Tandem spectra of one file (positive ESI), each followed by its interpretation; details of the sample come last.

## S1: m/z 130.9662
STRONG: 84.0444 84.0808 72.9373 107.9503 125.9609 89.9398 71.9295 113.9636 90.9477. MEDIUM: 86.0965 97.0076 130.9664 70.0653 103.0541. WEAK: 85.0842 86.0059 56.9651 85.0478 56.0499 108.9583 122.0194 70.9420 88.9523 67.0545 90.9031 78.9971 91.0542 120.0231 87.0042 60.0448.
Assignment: Likely inorganic or metal-containing ion. Eluted at 0.6 min.

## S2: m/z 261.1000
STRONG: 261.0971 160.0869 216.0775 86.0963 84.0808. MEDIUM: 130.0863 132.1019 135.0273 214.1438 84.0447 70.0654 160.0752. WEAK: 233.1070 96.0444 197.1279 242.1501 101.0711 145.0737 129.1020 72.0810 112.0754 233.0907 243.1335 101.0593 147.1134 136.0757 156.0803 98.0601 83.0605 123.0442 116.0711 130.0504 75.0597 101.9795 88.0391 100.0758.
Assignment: Small ions: 160.0869 C9H10N3+, 156.0803 C11H10N+, 136.0757 C8H10NO+, 132.1019 C6H14NO2+, 130.0863 C6H12NO2+, 129.1020 C6H13N2O+, 112.0754 C6H10NO+, 101.0711 C4H9N2O+, 101.0593 C5H9O2+, 98.0601 C5H8NO+, 96.0444 C5H6NO+, 86.0963 C5H12N+, 84.0808 C5H10N+, 84.0447 C4H6NO+, 83.0605 C4H7N2+, 72.0810 C4H10N+, 70.0654 C4H8N+. No formula scored well. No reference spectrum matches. Eluted at 0.6 min.

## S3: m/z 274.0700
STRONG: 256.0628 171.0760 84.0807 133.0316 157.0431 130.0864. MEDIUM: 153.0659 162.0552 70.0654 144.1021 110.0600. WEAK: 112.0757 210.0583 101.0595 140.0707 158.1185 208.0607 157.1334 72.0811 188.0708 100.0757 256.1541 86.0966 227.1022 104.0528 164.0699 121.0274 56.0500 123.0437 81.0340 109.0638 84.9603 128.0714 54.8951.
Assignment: Small ions: 171.0760 C7H11N2O3+, 153.0659 C7H9N2O2+, 140.0707 C7H10NO2+, 130.0864 C6H12NO2+, 123.0437 C7H7O2+, 112.0757 C6H10NO+, 110.0600 C6H8NO+, 101.0595 C5H9O2+, 100.0757 C5H10NO+, 86.0966 C5H12N+, 84.0807 C5H10N+, 72.0811 C4H10N+, 70.0654 C4H8N+, 56.0500 C3H6N+. No formula scored well. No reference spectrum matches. Eluted at 0.6 min.

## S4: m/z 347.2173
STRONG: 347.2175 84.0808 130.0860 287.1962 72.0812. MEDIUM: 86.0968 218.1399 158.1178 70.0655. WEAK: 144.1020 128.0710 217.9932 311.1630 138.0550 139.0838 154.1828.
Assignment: Ion C16H31N2O6+, likely [M+H]+ of C16H30N2O6; structure open. Likely class: Carboxylic acids and derivatives. Eluted at 0.6 min.
Fragment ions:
70.0655: C4H8N+
72.0812: C4H10N+
84.0808: C5H10N+
86.0968: C5H12N+
128.0710: C6H10NO2+
130.0860: C6H12NO2+
138.0550: C7H8NO2+
144.1020: C7H14NO2+
158.1178: C8H16NO2+
287.1962: C14H27N2O4+ (loss of C2H4O2)
347.2175: precursor

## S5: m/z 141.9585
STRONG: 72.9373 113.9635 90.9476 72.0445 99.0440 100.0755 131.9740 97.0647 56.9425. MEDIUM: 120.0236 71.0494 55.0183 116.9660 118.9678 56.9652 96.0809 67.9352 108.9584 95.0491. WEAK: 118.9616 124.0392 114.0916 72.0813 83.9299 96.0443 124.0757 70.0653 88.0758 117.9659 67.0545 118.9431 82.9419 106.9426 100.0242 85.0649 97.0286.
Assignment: Likely inorganic or metal-containing ion. Eluted at 0.6 min.

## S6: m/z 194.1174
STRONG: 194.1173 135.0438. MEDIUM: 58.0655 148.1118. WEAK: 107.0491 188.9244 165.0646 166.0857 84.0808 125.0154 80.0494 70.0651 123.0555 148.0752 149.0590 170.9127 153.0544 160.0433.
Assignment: [M]+ of C11H16NO2; a weak lead is (4-carboxyphenyl)methyl-trimethylazanium, C[N+](C)(C)Cc1ccc(C(=O)O)cc1 or something close to it. Eluted at 0.6 min.
Structure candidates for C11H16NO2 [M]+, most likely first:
(4-carboxyphenyl)methyl-trimethylazanium, C[N+](C)(C)Cc1ccc(C(=O)O)cc1: 0.48
(3-carboxyphenyl)methyl-trimethylazanium, C[N+](C)(C)Cc1cccc(C(=O)O)c1: 0.06
not listed: 0.46
Fragment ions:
58.0655: C3H8N+
84.0808: C5H10N+
107.0491: C7H7O+ (loss of C4H9NO)
135.0438: C8H7O2+ (loss of C3H9N)
148.1118: C10H14N+ (loss of CH2O2)
166.0857: C9H12NO2+ (loss of C2H4)
194.1173: precursor

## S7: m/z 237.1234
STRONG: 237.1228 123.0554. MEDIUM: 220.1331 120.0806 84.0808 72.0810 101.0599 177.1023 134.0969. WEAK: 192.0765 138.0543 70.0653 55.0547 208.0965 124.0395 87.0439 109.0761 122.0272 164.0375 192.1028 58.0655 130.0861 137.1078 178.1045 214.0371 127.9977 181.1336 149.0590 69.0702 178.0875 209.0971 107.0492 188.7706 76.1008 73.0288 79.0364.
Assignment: Ion C12H17N2O3+, likely [M+H]+ of C12H16N2O3; structure open. A better scan would help confirm this. Eluted at 0.6 min.
Fragment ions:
55.0547: C4H7+
58.0655: C3H8N+
69.0702: C5H9+
70.0653: C4H8N+
72.0810: C4H10N+
73.0288: C3H5O2+
84.0808: C5H10N+
87.0439: C4H7O2+
101.0599: C5H9O2+
107.0492: C7H7O+
109.0761: C6H9N2+
120.0806: C8H10N+
123.0554: C6H7N2O+
124.0395: C6H6NO2+
130.0861: C6H12NO2+
134.0969: C9H12N+
137.1078: C8H13N2+
138.0543: C7H8NO2+ (loss of C5H9NO)
149.0590: C9H9O2+ (loss of C3H8N2O)
177.1023: C10H13N2O+ (loss of C2H4O2)
181.1336: C10H17N2O+ (loss of C2O2)
208.0965: C11H14NO3+ (loss of CH3N)
237.1228: precursor

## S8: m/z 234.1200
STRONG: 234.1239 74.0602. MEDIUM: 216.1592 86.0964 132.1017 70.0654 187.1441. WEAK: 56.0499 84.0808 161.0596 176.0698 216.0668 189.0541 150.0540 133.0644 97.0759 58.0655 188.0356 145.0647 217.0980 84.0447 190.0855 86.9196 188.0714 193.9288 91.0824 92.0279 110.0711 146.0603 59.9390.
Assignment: Small ions: 132.1017 C6H14NO2+, 97.0759 C5H9N2+, 86.0964 C5H12N+, 84.0808 C5H10N+, 84.0447 C4H6NO+, 74.0602 C3H8NO+, 70.0654 C4H8N+, 58.0655 C3H8N+, 56.0499 C3H6N+. No formula scored well. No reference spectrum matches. Eluted at 0.7 min.

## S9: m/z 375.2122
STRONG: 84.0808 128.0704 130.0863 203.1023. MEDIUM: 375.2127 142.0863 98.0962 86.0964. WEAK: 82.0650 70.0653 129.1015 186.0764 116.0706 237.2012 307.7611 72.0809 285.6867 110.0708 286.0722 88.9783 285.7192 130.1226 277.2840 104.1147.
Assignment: Best ion formula, uncertain: C17H31N2O7+. Another ion of the same compound would help confirm this. Eluted at 0.7 min.
Fragment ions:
70.0653: C4H8N+
72.0809: C4H10N+
82.0650: C5H8N+
84.0808: C5H10N+
86.0964: C5H12N+
98.0962: C6H12N+
116.0706: C5H10NO2+
128.0704: C6H10NO2+
129.1015: C6H13N2O+
130.0863: C6H12NO2+
130.1226: C7H16NO+
142.0863: C7H12NO2+
186.0764: C8H12NO4+
203.1023: C8H15N2O4+
375.2127: precursor

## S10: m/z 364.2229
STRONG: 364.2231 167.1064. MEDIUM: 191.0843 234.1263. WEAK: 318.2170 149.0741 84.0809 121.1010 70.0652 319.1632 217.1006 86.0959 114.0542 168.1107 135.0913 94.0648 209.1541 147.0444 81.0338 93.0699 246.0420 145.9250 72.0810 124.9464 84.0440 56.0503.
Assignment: Best ion formula, uncertain: C19H30N3O4+. A better scan would help confirm this. Eluted at 0.7 min.
Fragment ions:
56.0503: C3H6N+
70.0652: C4H8N+
72.0810: C4H10N+
81.0338: C5H5O+
84.0440: C4H6NO+
84.0809: C5H10N+
86.0959: C5H12N+
93.0699: C7H9+
94.0648: C6H8N+
114.0542: C5H8NO2+
121.1010: C9H13+
135.0913: C8H11N2+
147.0444: C9H7O2+
167.1064: C10H15O2+
209.1541: C13H21O2+
217.1006: C17H13+
318.2170: C18H28N3O2+ (loss of CH2O2)
364.2231: precursor

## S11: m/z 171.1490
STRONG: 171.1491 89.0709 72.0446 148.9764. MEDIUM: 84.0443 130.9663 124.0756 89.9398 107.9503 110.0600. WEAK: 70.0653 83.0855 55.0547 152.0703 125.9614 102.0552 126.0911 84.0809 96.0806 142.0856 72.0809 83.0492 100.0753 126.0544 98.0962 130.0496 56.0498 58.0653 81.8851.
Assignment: Tentatively 3-Cyclohexyl-1,1-dimethylurea, CN(C)C(=O)NC1CCCCC1 (C9H18N2O, [M+H]+). Eluted at 0.7 min.
Structure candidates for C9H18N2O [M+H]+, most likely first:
3-Cyclohexyl-1,1-dimethylurea, CN(C)C(=O)NC1CCCCC1: 0.56
not listed: 0.44
Fragment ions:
55.0547: C4H7+
56.0498: C3H6N+
58.0653: C3H8N+
70.0653: C4H8N+
72.0446: C3H6NO+ (loss of C6H13N)
72.0809: C4H10N+ (loss of C5H9NO)
83.0492: C5H7O+ (loss of C4H12N2)
83.0855: C6H11+ (loss of C3H8N2O)
84.0443: C4H6NO+ (loss of C5H13N)
84.0809: C5H10N+ (loss of C4H9NO)
89.0709: C3H9N2O+ (loss of C6H10)
96.0806: C6H10N+ (loss of C3H9NO)
98.0962: C6H12N+ (loss of C3H7NO)
100.0753: C5H10NO+ (loss of C4H9N)
126.0911: C7H12NO+ (loss of C2H7N)
171.1491: precursor

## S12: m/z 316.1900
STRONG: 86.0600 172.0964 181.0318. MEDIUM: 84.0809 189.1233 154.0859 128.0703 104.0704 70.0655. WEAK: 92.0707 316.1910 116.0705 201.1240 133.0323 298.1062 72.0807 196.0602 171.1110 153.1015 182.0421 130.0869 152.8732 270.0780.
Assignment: Small ions: 172.0964 C8H14NO3+, 154.0859 C8H12NO2+, 128.0703 C6H10NO2+, 116.0705 C5H10NO2+, 104.0704 C4H10NO2+, 92.0707 C3H10NO2+, 86.0600 C4H8NO+, 84.0809 C5H10N+, 72.0807 C4H10N+, 70.0655 C4H8N+. No formula scored well. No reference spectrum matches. Eluted at 0.7 min.

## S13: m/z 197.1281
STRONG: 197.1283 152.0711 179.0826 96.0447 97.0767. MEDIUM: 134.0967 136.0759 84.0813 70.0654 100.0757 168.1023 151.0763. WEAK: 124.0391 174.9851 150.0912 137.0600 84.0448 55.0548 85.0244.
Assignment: Tentatively Salsolinol, CC1NCCc2cc(O)c(O)cc21 (C10H13NO2, [M+NH4]+). Eluted at 0.7 min.
Structure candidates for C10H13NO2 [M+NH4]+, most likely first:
Salsolinol, CC1NCCc2cc(O)c(O)cc21: 0.57
N-Methylnorsalsolinol, CN1CCc2cc(O)c(O)cc2C1: 0.09
not listed: 0.34
Fragment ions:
55.0548: C4H7+
70.0654: C4H8N+
84.0448: C4H6NO+
84.0813: C5H10N+
96.0447: C5H6NO+
97.0767: C5H9N2+
100.0757: C5H10NO+ (loss of C5H7NO)
124.0391: C6H6NO2+ (loss of C4H11N)
134.0967: C9H12N+ (loss of CH5NO2)
136.0759: C8H10NO+ (loss of C2H7NO)
137.0600: C8H9O2+ (loss of C2H8N2)
150.0912: C9H12NO+ (loss of CH5NO)
152.0711: C8H10NO2+ (loss of C2H7N)
168.1023: C9H14NO2+ (loss of CH3N)
197.1283: precursor

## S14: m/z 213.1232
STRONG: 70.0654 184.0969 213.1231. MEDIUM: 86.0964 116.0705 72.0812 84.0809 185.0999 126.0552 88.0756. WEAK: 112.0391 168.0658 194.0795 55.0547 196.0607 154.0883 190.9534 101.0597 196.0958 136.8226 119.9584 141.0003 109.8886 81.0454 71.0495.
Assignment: [M+H]+ of C10H16N2O3; a weak lead is Pro-Pro, O=C(O)C1CCCN1C(=O)C1CCCN1 or something close to it. Likely class: Carboxylic acids and derivatives. Eluted at 0.7 min.
Structure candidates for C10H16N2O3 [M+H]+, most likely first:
Pro-Pro, O=C(O)C1CCCN1C(=O)C1CCCN1: 0.53
not listed: 0.47
Fragment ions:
70.0654: C4H8N+
72.0812: C4H10N+
84.0809: C5H10N+
86.0964: C5H12N+
88.0756: C4H10NO+
112.0391: C5H6NO2+
116.0705: C5H10NO2+ (loss of C5H7NO)
126.0552: C6H8NO2+ (loss of C4H9NO)
168.0658: C8H10NO3+ (loss of C2H7N)
184.0969: C9H14NO3+ (loss of CH3N)
213.1231: precursor

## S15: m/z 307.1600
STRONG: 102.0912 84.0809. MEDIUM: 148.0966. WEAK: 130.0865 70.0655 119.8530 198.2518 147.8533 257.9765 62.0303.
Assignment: Formula candidates: C11H23N4O6+, score 0.68. The first would be C11H22N4O6 as [M+H]+. Assuming C11H23N4O6+: fragment formulas: 148.0966 C6H14NO3+, 130.0865 C6H12NO2+, 102.0912 C5H12NO+, 84.0809 C5H10N+, 70.0655 C4H8N+. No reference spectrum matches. Eluted at 0.7 min.

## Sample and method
Species: Mus musculus
Mass spectrometer: Q Exactive
Material: stool
Latitude and longitude as deposited: 42.06 N, 87.67 W
Time: surgery
Treatment: BBS (control)
Method: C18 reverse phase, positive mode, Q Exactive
Strain: C57BL/6N
Extract: methanol-water (1:1)
Sleep: ad libitum
Study: ONR Primary - Stool
Tags: sleep, GNPS, ONR, Stool, Metabolomics
Accession: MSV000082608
